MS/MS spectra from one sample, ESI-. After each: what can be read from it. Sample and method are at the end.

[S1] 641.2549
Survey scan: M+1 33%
78.9594 10 | 96.9699 5 | 128.0357 6 = C5H6NO3- | 184.0723 6 = C7H10N3O3- | 227.1129 5 = C8H19O7- | 259.1044 6 | 264.0977 7 | 281.1232 5 | 338.1449 6 = C13H24NO9- | 395.1664 12 = C15H27N2O10- | 413.1781 20 | 425.1763 7 | 443.1896 14 | 473.2000 6 = C18H29N6O9- (loss of C7H8N2O3) | 554.2549 9 | 581.2310 77 = C23H33N8O10- (loss of C2H4O2) | 585.2634 7 = C23H37N8O10- (loss of C2O2) | 593.2288 13 | 597.2628 11 = C24H37N8O10- (loss of CO2) | 611.2440 100 = C24H35N8O11- (loss of CH2O) | 623.2465 9 | 641.2505 45 = C25H37N8O12- (precursor)
Annotation: Tentative composition C25H37N8O12-. Estimated probability 0.65. RT = 166 s Energy setting: 30.

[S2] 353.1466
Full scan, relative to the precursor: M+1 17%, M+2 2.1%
82.1175 6 | 88.0407 29 = C3H6NO2- | 127.0518 19 = C5H7N2O2- | 128.0355 17 = C5H6NO3- | 155.0827 8 = C7H11N2O2- (loss of C8H10N2O4) | 167.0467 21 = C7H7N2O3- (loss of C8H14N2O3) | 168.0504 13 | 172.0803 8 | 185.0585 8 | 185.0931 100 = C8H13N2O3- (loss of C7H8N2O3) | 186.0964 85 | 264.1004 20 | 265.1027 58 | 353.1487 7 = C15H21N4O6- (precursor)
Annotation: The ion is C15H21N4O6-. Class: Polypeptides. This scan alone may not settle the call. Estimated probability 0.97. RT = 167 s Energy setting: 30.

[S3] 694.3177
110.0247 29 = C5H4NO2- | 128.0353 100 = C5H6NO3- | 145.0622 10 = C5H9N2O3- | 146.0463 12 | 153.0672 16 = C7H9N2O2- | 167.0464 23 = C7H7N2O3- | 185.0566 19 = C7H9N2O4- | 199.0723 21 = C8H11N2O4- | 254.0789 9 | 256.0938 87 = C10H14N3O5- | 283.1421 17 | 370.1719 20 = C14H28NO10- | 371.1709 14 = C18H27O8- | 437.2141 33 = C18H33N2O10- | 438.2065 20 = C13H28N9O8- | 495.2219 21 = C21H31N6O8- (loss of C8H13N3O3) | 509.2388 16 | 566.2585 99 = C24H36N7O9- (loss of C5H8N2O2) | 633.3026 12 | 651.3113 14 = C28H43N8O10- (loss of HNCO) | 677.2911 49 = C29H41N8O11- (loss of NH3) | 694.3180 44 = C29H44N9O11- (precursor)
Annotation: Tentative composition C29H44N9O11-. Estimated probability 0.79. RT = 167 s Energy setting: 30.

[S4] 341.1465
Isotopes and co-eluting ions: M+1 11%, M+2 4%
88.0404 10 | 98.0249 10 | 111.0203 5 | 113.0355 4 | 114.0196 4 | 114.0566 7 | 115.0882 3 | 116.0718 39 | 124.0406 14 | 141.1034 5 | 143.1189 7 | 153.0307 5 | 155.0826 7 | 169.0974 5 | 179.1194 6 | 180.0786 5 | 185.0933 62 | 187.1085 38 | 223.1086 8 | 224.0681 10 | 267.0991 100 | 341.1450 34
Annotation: Fragments with one fitting formula: 155.0826 C7H11N2O2-, 153.0307 C6H5N2O3-, 143.1189 C7H15N2O-, 124.0406 C6H6NO2-, 116.0718 C5H10NO2-, 98.0249 C4H4NO2-, 88.0404 C3H6NO2-. Formula candidates: C14H21N4O6- (score 0.50, explains 90%). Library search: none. RT = 167 s Energy setting: 30.

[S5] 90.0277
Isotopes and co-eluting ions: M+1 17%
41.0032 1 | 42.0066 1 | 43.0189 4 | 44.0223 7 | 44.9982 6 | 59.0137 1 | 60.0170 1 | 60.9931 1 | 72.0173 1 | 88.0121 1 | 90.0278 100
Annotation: The ion is C3H5O3-. The selected precursor is its M+1 isotope peak. Estimated probability 0.96. RT = 167 s Energy setting: 30.

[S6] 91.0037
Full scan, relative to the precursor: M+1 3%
44.9982 100 = CHO2- (loss of CH2O2)
Annotation: The ion is C2H3O4-. This scan alone may not settle the call. Estimated probability 0.93. RT = 168 s Energy setting: 30.

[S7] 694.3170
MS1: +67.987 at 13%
110.0244 6 = C5H4NO2- | 128.0355 11 = C5H6NO3- | 145.0619 5 = C5H9N2O3- | 153.0670 4 = C7H9N2O2- | 167.0463 5 = C7H7N2O3- | 185.0572 3 = C7H9N2O4- | 199.0725 3 = C8H11N2O4- | 212.1042 2 = C9H14N3O3- | 256.0941 16 = C10H14N3O5- | 265.1311 3 = C12H17N4O3- | 283.1412 14 = C12H19N4O4- | 341.1490 3 = C15H17N8O2- | 370.1733 22 = C15H24N5O6- | 419.2039 2 | 420.1902 3 | 437.2150 18 | 495.2232 4 | 540.2420 3 = C22H34N7O9- (loss of C7H10N2O2) | 566.2585 10 = C24H36N7O9- (loss of C5H8N2O2) | 633.3011 2 = C28H41N8O9- (loss of CH3NO2) | 677.2890 7 = C29H41N8O11- (loss of NH3) | 694.3161 100 = C29H44N9O11- (precursor)
Annotation: Tentative composition C29H44N9O11-. Estimated probability 0.79. RT = 168 s Energy setting: 30.

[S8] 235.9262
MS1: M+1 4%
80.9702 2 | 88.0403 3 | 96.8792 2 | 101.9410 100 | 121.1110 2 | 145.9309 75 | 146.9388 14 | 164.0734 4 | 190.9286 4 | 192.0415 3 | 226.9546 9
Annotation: Reads as inorganic or metal-containing ion. Estimated probability 0.80. RT = 167 s Energy setting: 30.

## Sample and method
Species: Lacticaseibacillus casei
Instrument: Thermo Orbitrap Exploris 120
Sample metadata: method: negative ion mode, reversed phase; material: bacterial cells; medium: MRS; genotype: evolved strain; dose: 1.5 mM; time: 2 hours; treatment: hydrogen peroxide oxidative stress
Title: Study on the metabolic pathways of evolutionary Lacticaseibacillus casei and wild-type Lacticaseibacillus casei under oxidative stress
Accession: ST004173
